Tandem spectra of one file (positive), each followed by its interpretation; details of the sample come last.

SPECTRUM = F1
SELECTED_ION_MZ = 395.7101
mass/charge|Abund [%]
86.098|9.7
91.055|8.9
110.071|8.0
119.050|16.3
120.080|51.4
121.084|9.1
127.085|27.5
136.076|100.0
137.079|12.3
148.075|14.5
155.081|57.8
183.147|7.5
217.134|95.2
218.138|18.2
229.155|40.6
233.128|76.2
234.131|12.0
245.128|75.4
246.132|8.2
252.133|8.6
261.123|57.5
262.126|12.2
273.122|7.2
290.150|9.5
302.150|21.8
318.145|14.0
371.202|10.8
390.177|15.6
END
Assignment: Small ions: 86.098 C5H12N+. No confident formula. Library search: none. Observed at 4.0 min.

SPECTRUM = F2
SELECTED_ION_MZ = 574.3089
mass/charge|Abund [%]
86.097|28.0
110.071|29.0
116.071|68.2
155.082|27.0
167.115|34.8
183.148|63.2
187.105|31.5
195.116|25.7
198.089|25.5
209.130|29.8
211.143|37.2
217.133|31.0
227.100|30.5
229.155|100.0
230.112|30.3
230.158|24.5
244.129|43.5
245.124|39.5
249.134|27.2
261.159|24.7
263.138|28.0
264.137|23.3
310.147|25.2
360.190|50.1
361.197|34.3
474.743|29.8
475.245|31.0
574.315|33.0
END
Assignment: Small ions: 116.071 C5H10NO2+, 86.097 C5H12N+. No confident formula. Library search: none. Observed at 4.2 min.

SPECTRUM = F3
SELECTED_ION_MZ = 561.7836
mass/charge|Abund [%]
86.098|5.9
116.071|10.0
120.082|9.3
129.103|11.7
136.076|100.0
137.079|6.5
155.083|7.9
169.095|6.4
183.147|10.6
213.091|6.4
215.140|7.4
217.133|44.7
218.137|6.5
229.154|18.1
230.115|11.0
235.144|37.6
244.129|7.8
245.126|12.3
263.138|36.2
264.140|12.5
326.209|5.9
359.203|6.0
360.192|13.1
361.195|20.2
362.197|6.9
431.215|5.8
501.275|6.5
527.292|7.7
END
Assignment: Small ions: 116.071 C5H10NO2+, 86.098 C5H12N+. No confident formula. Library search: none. Observed at 4.0 min.

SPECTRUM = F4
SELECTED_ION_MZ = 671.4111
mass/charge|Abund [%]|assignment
120.080|7.1|C8H10N+
195.112|4.9|C10H15N2O2+
199.144|4.8|C10H19N2O2+
217.133|9.1|C13H17N2O+
245.128|11.7|C14H17N2O2+
263.138|4.0|
279.169|9.1|
342.180|4.7|
360.191|9.6|
376.222|20.3|
473.275|100.0|
474.278|24.9|
475.280|4.7|
END
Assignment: [M+H]+ of C35H54N6O7; a weak lead is CC(C)CC(NC(=O)C(Cc1ccccc1)NC(=O)C1CCCN1C(=O)C1CCCN1C(=O)C(NC(=O)C(N)C(C)C)C(C)C)C(=O)O or something close to it. Observed at 4.1 min.
Possible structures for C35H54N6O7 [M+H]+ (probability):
CC(C)CC(NC(=O)C(Cc1ccccc1)NC(=O)C1CCCN1C(=O)C1CCCN1C(=O)C(NC(=O)C(N)C(C)C)C(C)C)C(=O)O 58%
CCC(C)C(NC(=O)C(Cc1ccccc1)NC(=O)C1CCCN1C(=O)C1CCCN1C(=O)C(NC(=O)C(N)C(C)C)C(C)C)C(=O)O (in silico) 5%
none of these 37%

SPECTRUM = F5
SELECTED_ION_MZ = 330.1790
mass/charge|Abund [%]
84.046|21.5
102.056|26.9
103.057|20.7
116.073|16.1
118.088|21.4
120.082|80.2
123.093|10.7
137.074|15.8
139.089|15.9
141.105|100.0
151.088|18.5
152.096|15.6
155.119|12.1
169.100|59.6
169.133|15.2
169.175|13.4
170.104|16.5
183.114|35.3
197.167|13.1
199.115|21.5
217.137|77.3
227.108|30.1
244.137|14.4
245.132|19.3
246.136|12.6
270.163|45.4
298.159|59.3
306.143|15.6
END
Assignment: Small ions: 123.093 C7H11N2+, 118.088 C5H12NO2+, 102.056 C4H8NO2+, 84.046 C4H6NO+. No confident formula. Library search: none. Observed at 3.6 min.

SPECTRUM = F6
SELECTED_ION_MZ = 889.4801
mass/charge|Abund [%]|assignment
217.134|11.9|C13H17N2O+
229.155|28.4|
230.157|4.9|
235.144|4.7|
245.128|13.1|
263.139|9.4|
286.176|13.0|
337.222|4.6|
360.191|6.3|
365.217|4.9|
383.229|100.0|
384.230|18.9|
399.203|5.1|
480.278|5.6|
627.349|33.5|
628.351|14.0|
887.464|9.1|
889.481|27.0|C46H65N8O10+ precursor
END
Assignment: [M+H]+ of C46H64N8O10; a weak lead is CCC(C)C(NC(=O)C1CCCN1C(=O)CNC(=O)C1CCCN1C(=O)C(Cc1ccccc1)NC(=O)C1CCCN1C(=O)C(Cc1ccc(O)cc1)NC(=O)C(N)C(C)C)C(=O)O or something close to it. Observed at 4.1 min.
Possible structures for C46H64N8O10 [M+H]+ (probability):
CCC(C)C(NC(=O)C1CCCN1C(=O)CNC(=O)C1CCCN1C(=O)C(Cc1ccccc1)NC(=O)C1CCCN1C(=O)C(Cc1ccc(O)cc1)NC(=O)C(N)C(C)C)C(=O)O 38%
none of these 62%

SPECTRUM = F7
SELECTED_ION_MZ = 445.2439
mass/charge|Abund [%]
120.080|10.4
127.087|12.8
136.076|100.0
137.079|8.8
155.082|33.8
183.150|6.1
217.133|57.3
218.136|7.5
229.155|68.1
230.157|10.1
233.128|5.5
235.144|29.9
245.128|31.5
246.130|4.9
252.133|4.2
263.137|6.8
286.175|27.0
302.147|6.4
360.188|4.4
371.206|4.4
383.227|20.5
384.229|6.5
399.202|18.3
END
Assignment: Losses from the precursor: C2H6O to 399.202. Ranked ion formulas (unconfirmed): C23H33N4O5+, score 0.10. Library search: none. Observed at 4.1 min.

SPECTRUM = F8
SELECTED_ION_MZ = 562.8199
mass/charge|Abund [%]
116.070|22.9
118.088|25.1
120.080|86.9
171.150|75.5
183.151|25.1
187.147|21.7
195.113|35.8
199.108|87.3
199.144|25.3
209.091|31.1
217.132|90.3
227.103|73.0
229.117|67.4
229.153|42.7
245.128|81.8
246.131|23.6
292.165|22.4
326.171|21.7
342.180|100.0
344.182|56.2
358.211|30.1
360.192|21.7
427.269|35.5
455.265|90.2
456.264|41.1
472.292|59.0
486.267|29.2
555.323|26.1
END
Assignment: Small ions: 118.088 C5H12NO2+, 116.070 C5H10NO2+. No confident formula. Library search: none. Observed at 4.2 min.

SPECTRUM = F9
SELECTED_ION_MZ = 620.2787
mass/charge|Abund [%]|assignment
116.072|16.1|C5H10NO2+
120.081|6.0|C8H10N+
167.083|11.3|
183.151|32.6|C10H19N2O+
185.093|13.7|C8H13N2O3+
209.131|11.1|
211.145|19.6|C11H19N2O2+
213.125|4.3|C10H17N2O3+
217.135|100.0|
218.138|13.5|
229.156|6.6|C11H21N2O3+
233.097|18.9|
237.126|8.4|
243.081|4.6|
245.130|61.7|
246.133|11.0|
261.091|23.6|
263.141|16.4|
269.162|4.1|
297.158|6.4|
326.209|15.3|
340.134|7.6|
358.146|5.8|
360.193|22.8|
361.194|8.4|
376.170|4.3|
475.995|4.3|
540.008|12.4|
END
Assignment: Ion C29H42N5O8S+, likely [M+H]+ of C29H41N5O8S; structure open. A better scan would help confirm this. Observed at 3.7 min.
Possible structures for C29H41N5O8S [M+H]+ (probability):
CSCCC(NC(=O)C(N)CCC(=O)O)C(=O)N1CCCC1C(=O)NC(Cc1ccccc1)C(=O)N1CCCC1C(=O)O (in silico) 19%
none of these 81%

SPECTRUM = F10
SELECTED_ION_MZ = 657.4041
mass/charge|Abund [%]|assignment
171.151|9.6|
195.115|4.7|
197.131|6.4|
199.147|14.9|
229.156|9.0|
263.142|50.3|C19H19O+
264.145|6.9|
360.197|100.0|C24H26NO2+
361.199|23.7|
459.266|5.9|
END
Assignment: [M+H]+ of C34H52N6O7; probably CC(C)C(N)C(=O)NC(C(=O)NC(C(=O)N1CCCC1C(=O)N1CCCC1C(=O)NC(Cc1ccccc1)C(=O)O)C(C)C)C(C)C or a near isomer. Observed at 3.9 min.
Possible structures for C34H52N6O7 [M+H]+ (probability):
CC(C)C(N)C(=O)NC(C(=O)NC(C(=O)N1CCCC1C(=O)N1CCCC1C(=O)NC(Cc1ccccc1)C(=O)O)C(C)C)C(C)C 72%
none of these 28%

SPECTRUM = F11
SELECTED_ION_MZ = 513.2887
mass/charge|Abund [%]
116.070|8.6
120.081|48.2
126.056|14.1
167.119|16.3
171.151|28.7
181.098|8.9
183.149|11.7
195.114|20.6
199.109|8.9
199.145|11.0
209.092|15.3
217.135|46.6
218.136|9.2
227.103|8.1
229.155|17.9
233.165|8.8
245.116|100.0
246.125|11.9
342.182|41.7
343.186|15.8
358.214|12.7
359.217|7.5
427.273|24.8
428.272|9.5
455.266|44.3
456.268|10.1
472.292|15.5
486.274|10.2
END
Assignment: Losses from the precursor: HCN to 486.274. Small ions: 116.070 C5H10NO2+. No confident formula. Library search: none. Observed at 4.0 min.

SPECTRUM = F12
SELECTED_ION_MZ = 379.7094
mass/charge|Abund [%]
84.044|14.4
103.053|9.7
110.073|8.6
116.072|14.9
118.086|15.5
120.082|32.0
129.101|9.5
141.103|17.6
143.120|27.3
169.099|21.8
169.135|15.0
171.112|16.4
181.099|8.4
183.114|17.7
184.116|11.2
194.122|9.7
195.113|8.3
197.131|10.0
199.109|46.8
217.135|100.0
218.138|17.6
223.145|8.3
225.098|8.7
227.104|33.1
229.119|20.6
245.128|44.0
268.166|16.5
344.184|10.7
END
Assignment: Small ions: 118.086 C5H12NO2+, 116.072 C5H10NO2+. No confident formula. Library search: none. Observed at 3.8 min.

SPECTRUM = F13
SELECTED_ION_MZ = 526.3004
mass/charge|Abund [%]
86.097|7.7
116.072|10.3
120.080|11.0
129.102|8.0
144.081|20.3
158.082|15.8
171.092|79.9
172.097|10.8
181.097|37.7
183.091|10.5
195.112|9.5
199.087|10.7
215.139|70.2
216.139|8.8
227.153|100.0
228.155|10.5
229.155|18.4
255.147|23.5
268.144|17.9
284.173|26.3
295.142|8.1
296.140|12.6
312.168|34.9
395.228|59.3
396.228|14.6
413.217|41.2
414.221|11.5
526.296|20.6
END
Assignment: Small ions: 116.072 C5H10NO2+, 86.097 C5H12N+. No confident formula. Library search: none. Observed at 4.2 min.

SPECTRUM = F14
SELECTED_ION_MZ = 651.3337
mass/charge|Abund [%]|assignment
120.081|5.8|C8H10N+
155.082|8.8|C7H11N2O2+
167.083|12.1|C8H11N2O2+
183.150|17.3|C10H19N2O+
184.107|9.2|
195.076|11.6|C9H11N2O3+
195.146|5.8|C6H19N4O3+
211.144|25.1|C11H19N2O2+
212.103|40.4|C9H14N3O3+
213.106|8.2|
217.134|7.3|C13H17N2O+
227.105|9.9|
229.155|100.0|C11H21N2O3+
230.112|6.1|
230.157|20.9|
244.130|21.7|C10H18N3O4+
263.139|6.0|C14H19N2O3+
264.133|6.4|
309.146|16.3|
310.214|10.4|
324.228|11.1|
326.170|6.8|
326.204|20.0|
327.207|6.1|
360.191|11.4|
422.242|6.0|
423.296|12.2|
440.249|17.5|
END
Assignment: Ion C30H47N6O10+, likely [M+H]+ of C30H46N6O10; structure open. A better scan would help confirm this. Observed at 4.1 min.

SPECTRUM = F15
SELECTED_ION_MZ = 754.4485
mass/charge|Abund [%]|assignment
169.134|11.4|C9H17N2O+
197.129|25.6|C10H17N2O2+
263.139|24.3|C14H19N2O3+
264.142|4.4|
296.197|36.3|C15H26N3O3+
297.200|6.2|
360.192|100.0|
361.194|22.5|
367.269|5.8|
395.264|12.8|
459.259|4.5|
492.318|5.4|
754.449|14.6|C39H60N7O8+ precursor
END
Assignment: Ion C39H60N7O8+, likely [M+H]+ of C39H59N7O8; structure open. Observed at 4.0 min.
Possible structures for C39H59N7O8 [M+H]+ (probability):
CC(C)C(N)C(=O)N1CCCC1C(=O)NC(C(=O)NC(C(=O)N1CCCC1C(=O)N1CCCC1C(=O)NC(Cc1ccccc1)C(=O)O)C(C)C)C(C)C (in silico) 12%
none of these 88%

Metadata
Source given for the study: environmental samples
MS platform: maXis
Study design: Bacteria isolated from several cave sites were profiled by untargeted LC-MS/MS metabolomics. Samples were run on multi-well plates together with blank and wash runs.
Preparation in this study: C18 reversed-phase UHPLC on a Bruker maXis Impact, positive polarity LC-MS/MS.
Material: bacterial isolate
Setting: cave
Dataset: Cave Bacteria Metabolic Profiling
Accession: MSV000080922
